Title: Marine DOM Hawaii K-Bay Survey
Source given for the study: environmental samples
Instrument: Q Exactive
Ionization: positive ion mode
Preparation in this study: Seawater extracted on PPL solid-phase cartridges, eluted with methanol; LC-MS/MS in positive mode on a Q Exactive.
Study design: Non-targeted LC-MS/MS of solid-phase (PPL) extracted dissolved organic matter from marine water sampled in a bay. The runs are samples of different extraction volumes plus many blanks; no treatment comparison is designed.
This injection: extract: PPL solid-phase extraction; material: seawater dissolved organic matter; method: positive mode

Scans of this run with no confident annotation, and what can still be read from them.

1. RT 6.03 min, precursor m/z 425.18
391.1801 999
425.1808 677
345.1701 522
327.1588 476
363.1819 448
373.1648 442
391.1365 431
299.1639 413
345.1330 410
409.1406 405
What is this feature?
Not annotated.

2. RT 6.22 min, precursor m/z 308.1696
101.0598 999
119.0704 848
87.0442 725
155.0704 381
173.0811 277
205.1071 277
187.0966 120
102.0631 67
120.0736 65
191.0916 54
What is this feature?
Low-mass fragments fit 119.0704 C5H11O3+, 87.0442 C4H7O2+.

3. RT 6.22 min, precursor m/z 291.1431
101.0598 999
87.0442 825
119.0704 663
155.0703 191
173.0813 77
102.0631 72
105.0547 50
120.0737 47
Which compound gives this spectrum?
Low-mass fragments fit 119.0704 C5H11O3+, 87.0442 C4H7O2+.

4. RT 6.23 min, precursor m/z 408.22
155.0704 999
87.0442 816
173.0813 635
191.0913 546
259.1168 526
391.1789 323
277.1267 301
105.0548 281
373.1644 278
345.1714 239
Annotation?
Low-mass fragments fit 105.0548 C4H9O3+, 87.0442 C4H7O2+.

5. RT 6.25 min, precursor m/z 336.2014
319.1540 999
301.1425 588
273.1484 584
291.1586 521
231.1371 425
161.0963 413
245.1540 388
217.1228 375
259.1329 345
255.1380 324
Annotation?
Likely calcium adduct ion: CaC15H36O3S+. Confidence 0.64.

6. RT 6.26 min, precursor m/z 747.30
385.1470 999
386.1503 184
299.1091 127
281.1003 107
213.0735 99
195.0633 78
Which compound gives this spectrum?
Unassigned.

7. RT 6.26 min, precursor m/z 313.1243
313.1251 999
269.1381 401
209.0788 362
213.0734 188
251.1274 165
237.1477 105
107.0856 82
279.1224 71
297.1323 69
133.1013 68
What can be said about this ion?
Low-mass fragments fit 133.1013 C10H13+, 107.0856 C8H11+.

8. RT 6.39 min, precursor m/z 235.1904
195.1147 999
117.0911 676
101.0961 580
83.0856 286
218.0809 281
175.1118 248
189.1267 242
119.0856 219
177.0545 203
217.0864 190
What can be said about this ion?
Unknown.

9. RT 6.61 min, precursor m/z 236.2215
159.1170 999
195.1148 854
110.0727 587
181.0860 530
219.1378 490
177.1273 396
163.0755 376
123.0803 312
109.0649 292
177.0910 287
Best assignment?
Unknown.

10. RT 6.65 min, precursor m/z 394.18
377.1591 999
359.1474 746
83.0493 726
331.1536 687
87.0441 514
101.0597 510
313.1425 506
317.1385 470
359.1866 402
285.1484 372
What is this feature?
Low-mass fragments fit 87.0441 C4H7O2+.

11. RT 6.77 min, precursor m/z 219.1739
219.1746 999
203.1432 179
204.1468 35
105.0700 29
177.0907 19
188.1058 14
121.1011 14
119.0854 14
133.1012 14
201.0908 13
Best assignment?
Low-mass fragments fit 133.1012 C10H13+, 121.1011 C9H13+, 119.0854 C9H11+, 105.0700 C8H9+.

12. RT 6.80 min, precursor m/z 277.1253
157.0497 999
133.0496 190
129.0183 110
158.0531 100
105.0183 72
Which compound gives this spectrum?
Unknown.

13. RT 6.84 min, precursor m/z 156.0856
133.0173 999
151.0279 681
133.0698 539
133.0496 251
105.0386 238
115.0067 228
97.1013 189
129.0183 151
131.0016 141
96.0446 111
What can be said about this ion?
Low-mass fragments fit 97.1013 C7H13+.

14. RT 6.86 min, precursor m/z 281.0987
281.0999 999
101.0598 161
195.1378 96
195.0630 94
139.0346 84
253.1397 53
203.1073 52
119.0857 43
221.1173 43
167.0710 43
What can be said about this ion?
Low-mass fragments fit 119.0857 C9H11+.

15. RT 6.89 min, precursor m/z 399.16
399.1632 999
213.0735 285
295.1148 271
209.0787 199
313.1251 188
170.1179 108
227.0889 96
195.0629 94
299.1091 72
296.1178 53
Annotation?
Not annotated.

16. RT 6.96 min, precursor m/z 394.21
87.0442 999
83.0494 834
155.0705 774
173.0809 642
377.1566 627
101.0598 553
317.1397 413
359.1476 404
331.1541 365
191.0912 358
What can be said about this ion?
Low-mass fragments fit 87.0442 C4H7O2+.

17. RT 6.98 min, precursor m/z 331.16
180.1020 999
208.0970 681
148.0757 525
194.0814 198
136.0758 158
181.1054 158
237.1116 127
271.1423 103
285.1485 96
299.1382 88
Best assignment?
Unassigned.

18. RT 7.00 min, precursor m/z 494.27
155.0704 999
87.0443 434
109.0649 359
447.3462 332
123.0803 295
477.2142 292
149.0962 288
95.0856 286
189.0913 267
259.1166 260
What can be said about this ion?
Low-mass fragments fit 95.0856 C7H11+, 87.0443 C4H7O2+.

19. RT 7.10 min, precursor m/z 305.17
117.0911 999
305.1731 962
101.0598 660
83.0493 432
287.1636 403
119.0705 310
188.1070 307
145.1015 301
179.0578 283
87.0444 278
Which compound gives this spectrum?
Low-mass fragments fit 145.1015 C11H13+, 119.0705 C5H11O3+, 87.0444 C4H7O2+.

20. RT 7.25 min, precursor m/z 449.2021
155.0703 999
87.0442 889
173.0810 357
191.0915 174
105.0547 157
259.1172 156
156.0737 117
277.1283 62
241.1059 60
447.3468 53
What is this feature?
Low-mass fragments fit 105.0547 C4H9O3+, 87.0442 C4H7O2+.

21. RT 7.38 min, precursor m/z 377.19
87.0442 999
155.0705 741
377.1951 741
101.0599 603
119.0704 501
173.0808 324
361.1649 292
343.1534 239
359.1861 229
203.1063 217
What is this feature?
Low-mass fragments fit 119.0704 C5H11O3+, 87.0442 C4H7O2+.

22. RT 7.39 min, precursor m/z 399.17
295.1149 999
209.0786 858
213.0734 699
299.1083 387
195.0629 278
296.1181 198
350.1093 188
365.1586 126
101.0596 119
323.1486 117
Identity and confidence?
No annotation.

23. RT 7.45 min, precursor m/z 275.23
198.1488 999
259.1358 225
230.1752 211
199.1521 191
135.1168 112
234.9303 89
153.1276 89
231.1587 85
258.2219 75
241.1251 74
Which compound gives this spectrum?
Not annotated.

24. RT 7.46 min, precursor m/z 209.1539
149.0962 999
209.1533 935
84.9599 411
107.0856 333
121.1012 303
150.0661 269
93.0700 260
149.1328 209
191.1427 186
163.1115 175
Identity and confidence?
Low-mass fragments fit 149.1328 C11H17+, 121.1012 C9H13+, 107.0856 C8H11+, 93.0700 C7H9+.

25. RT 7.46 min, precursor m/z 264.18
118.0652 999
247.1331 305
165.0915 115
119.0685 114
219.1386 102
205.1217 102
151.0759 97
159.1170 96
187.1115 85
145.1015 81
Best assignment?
Low-mass fragments fit 159.1170 C12H15+, 145.1015 C11H13+, 118.0652 C8H8N+.

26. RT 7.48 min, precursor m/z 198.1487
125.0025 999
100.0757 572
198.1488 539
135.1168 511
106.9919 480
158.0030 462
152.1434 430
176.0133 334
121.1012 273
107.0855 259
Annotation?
Low-mass fragments fit 152.1434 C10H18N+, 135.1168 C10H15+, 121.1012 C9H13+, 107.0855 C8H11+.

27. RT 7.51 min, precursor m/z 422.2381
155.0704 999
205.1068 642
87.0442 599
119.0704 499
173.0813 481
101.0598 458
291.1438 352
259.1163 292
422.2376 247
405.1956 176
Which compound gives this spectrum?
Low-mass fragments fit 119.0704 C5H11O3+, 87.0442 C4H7O2+.

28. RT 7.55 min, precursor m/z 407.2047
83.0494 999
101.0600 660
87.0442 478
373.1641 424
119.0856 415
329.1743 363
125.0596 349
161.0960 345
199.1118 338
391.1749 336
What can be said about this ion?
Low-mass fragments fit 119.0856 C9H11+, 87.0442 C4H7O2+.

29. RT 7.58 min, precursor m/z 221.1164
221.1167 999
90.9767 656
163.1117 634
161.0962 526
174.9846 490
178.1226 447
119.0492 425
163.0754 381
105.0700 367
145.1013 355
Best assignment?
Low-mass fragments fit 145.1013 C11H13+, 105.0700 C8H9+.

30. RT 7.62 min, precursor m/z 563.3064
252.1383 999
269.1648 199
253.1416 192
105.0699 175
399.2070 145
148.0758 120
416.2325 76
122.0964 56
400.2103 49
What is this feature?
Low-mass fragments fit 122.0964 C8H12N+, 105.0699 C8H9+.

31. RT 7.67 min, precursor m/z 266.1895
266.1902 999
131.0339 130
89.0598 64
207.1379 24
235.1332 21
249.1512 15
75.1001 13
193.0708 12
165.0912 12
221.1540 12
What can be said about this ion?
Low-mass fragments fit 89.0598 C4H9O2+. Possible markers: 89.0598 (polyethylene glycol unit).

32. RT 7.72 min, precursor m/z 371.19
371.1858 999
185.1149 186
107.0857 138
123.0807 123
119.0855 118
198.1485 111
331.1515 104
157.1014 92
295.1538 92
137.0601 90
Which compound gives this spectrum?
Low-mass fragments fit 157.1014 C12H13+, 119.0855 C9H11+, 107.0857 C8H11+.

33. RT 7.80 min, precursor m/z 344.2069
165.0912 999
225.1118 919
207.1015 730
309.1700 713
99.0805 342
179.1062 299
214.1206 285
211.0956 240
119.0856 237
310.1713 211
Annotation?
Low-mass fragments fit 119.0856 C9H11+.

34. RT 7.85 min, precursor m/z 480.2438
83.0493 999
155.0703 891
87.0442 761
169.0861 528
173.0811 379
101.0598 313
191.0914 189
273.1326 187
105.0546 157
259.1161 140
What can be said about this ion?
Low-mass fragments fit 105.0546 C4H9O3+, 87.0442 C4H7O2+.
